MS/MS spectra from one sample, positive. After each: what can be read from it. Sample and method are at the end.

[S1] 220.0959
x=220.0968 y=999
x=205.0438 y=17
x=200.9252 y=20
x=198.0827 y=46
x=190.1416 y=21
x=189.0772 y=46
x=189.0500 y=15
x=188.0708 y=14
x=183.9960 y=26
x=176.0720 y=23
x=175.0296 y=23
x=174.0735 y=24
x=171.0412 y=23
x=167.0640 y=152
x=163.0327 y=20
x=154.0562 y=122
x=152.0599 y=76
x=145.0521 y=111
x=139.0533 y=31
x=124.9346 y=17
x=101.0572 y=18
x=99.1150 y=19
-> Best ion formula, uncertain: C12H14NO3+. This scan alone may not settle the call. Observed at 144 s.

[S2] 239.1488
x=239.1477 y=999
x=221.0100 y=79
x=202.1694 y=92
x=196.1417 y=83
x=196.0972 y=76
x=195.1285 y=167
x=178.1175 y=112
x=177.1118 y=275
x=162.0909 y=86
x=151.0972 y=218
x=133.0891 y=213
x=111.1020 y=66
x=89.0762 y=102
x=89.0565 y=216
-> [M+H]+ of C10H22O6; best candidate, uncertain: pentaethylene glycol, OCCOCCOCCOCCOCCO. Observed at 107 s.

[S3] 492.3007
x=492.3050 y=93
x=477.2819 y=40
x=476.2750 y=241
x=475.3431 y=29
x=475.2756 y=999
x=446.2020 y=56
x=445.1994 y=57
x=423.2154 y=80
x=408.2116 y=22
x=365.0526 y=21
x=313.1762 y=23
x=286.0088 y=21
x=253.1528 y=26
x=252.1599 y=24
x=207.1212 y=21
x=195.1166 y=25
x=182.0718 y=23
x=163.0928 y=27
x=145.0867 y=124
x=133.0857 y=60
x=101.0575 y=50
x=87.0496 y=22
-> Best ion formula, uncertain: C20H46NO12+. Observed at 145 s.
Peak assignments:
  492.3050 = C20H46NO12+ precursor
  476.2750 = C19H42NO12+ (loss of CH4)
  475.2756 = C20H43O12+ (loss of NH3)
  145.0867 = C7H13O3+
  133.0857 = C6H13O3+

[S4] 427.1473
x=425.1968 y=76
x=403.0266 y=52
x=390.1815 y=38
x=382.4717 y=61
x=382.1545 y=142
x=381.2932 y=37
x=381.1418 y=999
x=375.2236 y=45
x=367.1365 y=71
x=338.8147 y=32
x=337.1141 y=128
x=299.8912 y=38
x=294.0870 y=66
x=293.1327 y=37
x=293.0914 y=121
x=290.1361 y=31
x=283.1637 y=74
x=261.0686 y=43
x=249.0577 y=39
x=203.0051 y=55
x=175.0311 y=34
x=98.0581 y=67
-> Best ion formula, uncertain: C23H21F2N2O4+. Observed at 111 s.
Peak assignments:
  381.1418 = C22H19F2N2O2+ (loss of CH2O2)
  367.1365 = C22H20FO4+ (loss of CHFN2)

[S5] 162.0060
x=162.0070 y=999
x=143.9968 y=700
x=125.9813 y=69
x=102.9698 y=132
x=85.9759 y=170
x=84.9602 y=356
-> Likely inorganic or metal-containing ion. Observed at 114 s.

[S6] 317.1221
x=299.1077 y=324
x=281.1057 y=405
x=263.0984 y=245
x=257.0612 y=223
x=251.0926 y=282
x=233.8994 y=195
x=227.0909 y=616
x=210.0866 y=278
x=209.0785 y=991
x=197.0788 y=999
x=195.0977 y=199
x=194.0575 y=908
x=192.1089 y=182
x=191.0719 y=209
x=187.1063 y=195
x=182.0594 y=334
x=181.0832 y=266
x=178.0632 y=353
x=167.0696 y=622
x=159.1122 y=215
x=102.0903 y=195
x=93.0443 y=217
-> Best ion formula, uncertain: C14H21O8+. Observed at 135 s.
Peak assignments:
  251.0926 = C13H15O5+ (loss of CH6O3)
  227.0909 = C11H15O5+ (loss of C3H6O3)
  197.0788 = C10H13O4+
  191.0719 = C11H11O3+
  167.0696 = C9H11O3+

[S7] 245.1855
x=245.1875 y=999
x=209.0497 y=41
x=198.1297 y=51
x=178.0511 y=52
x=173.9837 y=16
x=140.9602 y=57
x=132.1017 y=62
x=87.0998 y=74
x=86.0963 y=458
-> C12H25N2O3+; most likely C12H24N2O3 as [M+H]+. No structure assigned. This scan alone may not settle the call. Observed at 135 s.
Peak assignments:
  245.1875 = C12H25N2O3+ precursor
  132.1017 = C6H14NO2+
  86.0963 = C5H12N+
Structure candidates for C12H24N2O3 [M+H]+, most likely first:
  Leucylleucine, CC(C)CC(N)C(=O)NC(CC(C)C)C(=O)O 0.32
  H-Leu-Ile-OH, CCC(C)C(NC(=O)C(N)CC(C)C)C(=O)O 0.07
  H-Ile-Leu-OH, CCC(C)C(N)C(=O)NC(CC(C)C)C(=O)O 0.04
  not listed 0.57

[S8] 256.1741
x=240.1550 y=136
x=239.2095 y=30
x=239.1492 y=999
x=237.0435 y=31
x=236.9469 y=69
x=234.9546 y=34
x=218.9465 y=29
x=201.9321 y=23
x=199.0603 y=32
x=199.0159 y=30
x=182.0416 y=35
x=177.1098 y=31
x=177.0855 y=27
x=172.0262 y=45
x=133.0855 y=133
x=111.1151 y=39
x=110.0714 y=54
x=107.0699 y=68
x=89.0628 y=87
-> Best ion formula, uncertain: C10H26NO6+. This ion alone may not settle the call. Observed at 107 s.
Peak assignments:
  239.1492 = C10H23O6+ (loss of NH3)
  133.0855 = C6H13O3+
  107.0699 = C4H11O3+

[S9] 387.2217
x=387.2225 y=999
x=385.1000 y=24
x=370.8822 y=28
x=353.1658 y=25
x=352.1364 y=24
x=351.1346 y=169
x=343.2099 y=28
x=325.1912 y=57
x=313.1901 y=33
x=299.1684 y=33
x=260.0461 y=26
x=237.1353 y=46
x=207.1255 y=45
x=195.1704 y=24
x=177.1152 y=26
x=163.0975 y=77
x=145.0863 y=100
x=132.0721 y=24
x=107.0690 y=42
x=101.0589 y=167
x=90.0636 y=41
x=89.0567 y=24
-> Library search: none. No confident formula. Small ions: 107.0690 C4H11O3+. Observed at 126 s.

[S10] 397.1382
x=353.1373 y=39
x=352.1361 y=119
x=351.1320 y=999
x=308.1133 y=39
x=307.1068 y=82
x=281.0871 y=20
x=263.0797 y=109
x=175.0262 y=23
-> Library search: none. Ranked ion formulas (unconfirmed): C16H21N4O8+ (score 0.09, explains 82%). Precursor loses CH2O2 to 351.1320. Observed at 113 s.

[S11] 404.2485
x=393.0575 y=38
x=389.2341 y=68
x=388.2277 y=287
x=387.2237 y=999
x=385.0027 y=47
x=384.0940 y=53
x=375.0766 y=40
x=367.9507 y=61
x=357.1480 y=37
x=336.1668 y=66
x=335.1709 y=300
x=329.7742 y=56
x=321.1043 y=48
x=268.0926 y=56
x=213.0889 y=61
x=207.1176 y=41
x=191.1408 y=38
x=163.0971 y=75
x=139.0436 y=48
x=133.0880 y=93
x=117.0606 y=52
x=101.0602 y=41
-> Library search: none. Ranked ion formulas (unconfirmed): C20H38NO5S+ (score 0.13, explains 57%). Precursor loses NH3 to 387.2237. Observed at 127 s.

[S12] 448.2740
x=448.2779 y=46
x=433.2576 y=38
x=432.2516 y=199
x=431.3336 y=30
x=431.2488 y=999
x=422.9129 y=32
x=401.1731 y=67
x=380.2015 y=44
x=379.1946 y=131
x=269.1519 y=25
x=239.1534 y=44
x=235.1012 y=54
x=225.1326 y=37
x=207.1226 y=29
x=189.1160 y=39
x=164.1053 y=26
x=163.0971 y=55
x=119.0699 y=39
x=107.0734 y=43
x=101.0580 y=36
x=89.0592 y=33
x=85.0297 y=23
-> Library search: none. Ranked ion formulas (unconfirmed): C22H42NO6S+ (score 0.41, explains 78%). Precursor loses NH3 to 431.2488. Observed at 135 s.

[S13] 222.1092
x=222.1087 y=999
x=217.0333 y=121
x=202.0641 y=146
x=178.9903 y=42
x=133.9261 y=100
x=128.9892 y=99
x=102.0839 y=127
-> The ion is C10H17NNaO3+. This ion alone may not settle the call. Observed at 127 s.

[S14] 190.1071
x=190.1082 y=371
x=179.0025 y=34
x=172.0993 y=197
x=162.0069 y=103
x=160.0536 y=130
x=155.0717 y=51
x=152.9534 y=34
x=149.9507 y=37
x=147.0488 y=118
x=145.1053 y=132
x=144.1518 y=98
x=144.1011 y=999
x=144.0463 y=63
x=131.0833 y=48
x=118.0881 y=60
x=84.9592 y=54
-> The ion is C8H16NO4+. This scan alone may not settle the call. Observed at 122 s.
Peak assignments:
  190.1082 = C8H16NO4+ precursor
  155.0717 = C8H11O3+ (loss of H2O + NH3)
  144.1011 = C7H14NO2+ (loss of CH2O2)
  118.0881 = C5H12NO2+ (loss of C3H4O2)

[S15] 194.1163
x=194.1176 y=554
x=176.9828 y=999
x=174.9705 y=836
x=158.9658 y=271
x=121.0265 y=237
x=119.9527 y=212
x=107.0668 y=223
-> Best ion formula, uncertain: C11H16NO2+. Some main peaks are unassigned, so the spectrum may be mixed. Observed at 107 s.

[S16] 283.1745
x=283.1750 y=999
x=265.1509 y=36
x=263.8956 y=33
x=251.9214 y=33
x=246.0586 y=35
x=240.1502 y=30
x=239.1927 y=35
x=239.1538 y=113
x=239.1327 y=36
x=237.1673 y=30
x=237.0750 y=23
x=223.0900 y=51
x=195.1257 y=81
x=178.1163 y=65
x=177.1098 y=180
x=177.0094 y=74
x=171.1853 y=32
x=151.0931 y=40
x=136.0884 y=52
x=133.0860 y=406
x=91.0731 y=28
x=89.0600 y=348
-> [M+H]+ of C12H26O7; a weak lead is Hexaethylene glycol, OCCOCCOCCOCCOCCOCCO or something close to it. This scan alone may not settle the call. Observed at 128 s.
Peak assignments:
  283.1750 = C12H27O7+ precursor
  237.1673 = C11H25O5+ (loss of CH2O2)
  133.0860 = C6H13O3+
  89.0600 = C4H9O2+
Structure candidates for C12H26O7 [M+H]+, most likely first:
  Hexaethylene glycol, OCCOCCOCCOCCOCCOCCO 0.31
  CC(O)OCCOCCOCCOCCOCCO 0.03
  not listed 0.66

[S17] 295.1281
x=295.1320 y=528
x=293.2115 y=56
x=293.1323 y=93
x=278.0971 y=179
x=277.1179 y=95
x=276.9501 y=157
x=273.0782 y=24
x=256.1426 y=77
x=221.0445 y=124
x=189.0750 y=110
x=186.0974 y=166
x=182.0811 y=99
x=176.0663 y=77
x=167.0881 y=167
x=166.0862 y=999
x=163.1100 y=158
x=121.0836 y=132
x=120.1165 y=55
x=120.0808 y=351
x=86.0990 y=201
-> [M+H]+ of C14H18N2O5; a weak lead is Glutamylphenylalanine, NC(CCC(=O)NC(Cc1ccccc1)C(=O)O)C(=O)O or something close to it. Likely class: Carboxylic acids and derivatives. Observed at 111 s.
Peak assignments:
  295.1320 = C14H19N2O5+ precursor
  277.1179 = C14H17N2O4+ (loss of H2O)
  221.0445 = C11H9O5+ (loss of C3H10N2)
  189.0750 = C8H13O5+
  182.0811 = C9H12NO3+
  166.0862 = C9H12NO2+
  163.1100 = C11H15O+
  120.0808 = C8H10N+
Structure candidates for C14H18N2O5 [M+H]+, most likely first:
  Glutamylphenylalanine, NC(CCC(=O)NC(Cc1ccccc1)C(=O)O)C(=O)O 0.47
  CC(=O)NC(CO)C(=O)NC(Cc1ccccc1)C(=O)O 0.06
  4-amino-4-[(1-carboxy-2-phenylethyl)carbamoyl]butanoic acid, NC(CCC(=O)O)C(=O)NC(Cc1ccccc1)C(=O)O 0.03
  not listed 0.44

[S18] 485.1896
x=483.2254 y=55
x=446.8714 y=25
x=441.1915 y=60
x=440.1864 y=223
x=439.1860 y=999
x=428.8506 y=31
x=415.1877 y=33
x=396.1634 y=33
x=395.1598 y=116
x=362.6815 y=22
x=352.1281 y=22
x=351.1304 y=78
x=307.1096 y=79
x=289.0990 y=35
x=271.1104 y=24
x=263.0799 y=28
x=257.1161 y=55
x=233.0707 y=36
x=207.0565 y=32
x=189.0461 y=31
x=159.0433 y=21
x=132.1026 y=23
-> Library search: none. Ranked ion formulas (unconfirmed): C25H29N2O8+ (score 0.25, explains 86%). Precursor loses CH2O2 to 439.1860. Observed at 143 s.

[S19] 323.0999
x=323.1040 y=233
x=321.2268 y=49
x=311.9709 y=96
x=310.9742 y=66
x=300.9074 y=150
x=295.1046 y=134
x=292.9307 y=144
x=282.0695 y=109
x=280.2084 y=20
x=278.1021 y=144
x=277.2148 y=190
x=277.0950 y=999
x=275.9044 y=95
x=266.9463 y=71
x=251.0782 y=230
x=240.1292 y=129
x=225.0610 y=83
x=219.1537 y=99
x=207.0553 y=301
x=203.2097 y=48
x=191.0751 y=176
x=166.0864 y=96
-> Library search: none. No confident formula. Precursor loses CO to 295.1046, CH2O2 to 277.0950. Observed at 106 s.

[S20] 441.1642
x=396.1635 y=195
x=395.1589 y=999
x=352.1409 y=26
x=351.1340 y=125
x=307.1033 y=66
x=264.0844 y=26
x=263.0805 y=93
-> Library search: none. Ranked ion formulas (unconfirmed): C21H26N2NaO7+ (score 0.17, explains 88%). Precursor loses CH2O2 to 395.1589. Observed at 131 s.

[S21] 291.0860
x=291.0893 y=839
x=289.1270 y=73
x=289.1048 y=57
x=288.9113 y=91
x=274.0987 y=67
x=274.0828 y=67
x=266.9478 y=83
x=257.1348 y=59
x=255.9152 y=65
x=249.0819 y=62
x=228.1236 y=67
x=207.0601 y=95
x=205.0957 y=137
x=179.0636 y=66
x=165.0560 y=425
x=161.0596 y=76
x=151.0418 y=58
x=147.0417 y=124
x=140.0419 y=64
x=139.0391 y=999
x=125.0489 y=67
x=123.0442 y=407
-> C15H15O6+; most likely C15H14O6 as [M+H]+. No structure assigned. This scan alone may not settle the call. Observed at 116 s.
Peak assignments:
  291.0893 = C15H15O6+ precursor
  165.0560 = C9H9O3+
  161.0596 = C10H9O2+
  139.0391 = C7H7O3+
  123.0442 = C7H7O2+
Structure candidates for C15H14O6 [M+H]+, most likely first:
  epicatechin, Oc1cc(O)c2c(c1)OC(c1ccc(O)c(O)c1)C(O)C2 0.23
  2-(2,3-dihydroxyphenyl)-3,4-dihydro-2H-chromene-3,5,7-triol, Oc1cc(O)c2c(c1)OC(c1cccc(O)c1O)C(O)C2 0.08
  Oc1cc(O)c2c(c1)OC(c1cc(O)c(O)c(O)c1)CC2 0.04
  not listed 0.65

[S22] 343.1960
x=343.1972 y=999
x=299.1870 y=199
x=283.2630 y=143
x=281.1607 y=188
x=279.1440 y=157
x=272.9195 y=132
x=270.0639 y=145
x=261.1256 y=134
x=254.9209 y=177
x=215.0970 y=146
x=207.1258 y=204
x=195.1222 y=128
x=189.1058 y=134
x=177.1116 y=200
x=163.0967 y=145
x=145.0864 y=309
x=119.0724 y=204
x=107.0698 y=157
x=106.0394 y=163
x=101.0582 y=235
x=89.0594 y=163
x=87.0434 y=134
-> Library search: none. No confident formula. Small ions: 107.0698 C4H11O3+, 89.0594 C4H9O2+, 87.0434 C4H7O2+. Possible markers: 89.0594 (polyethylene glycol unit). Observed at 116 s.

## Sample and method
Species: Homo sapiens
Mass spectrometer: maXis
Extract: ethanol-water 1:1
Clinical group: healthy
Method: C18 reverse phase, ESI positive, maXis
Material: facial skin swab
Title: Shiseido skin samples
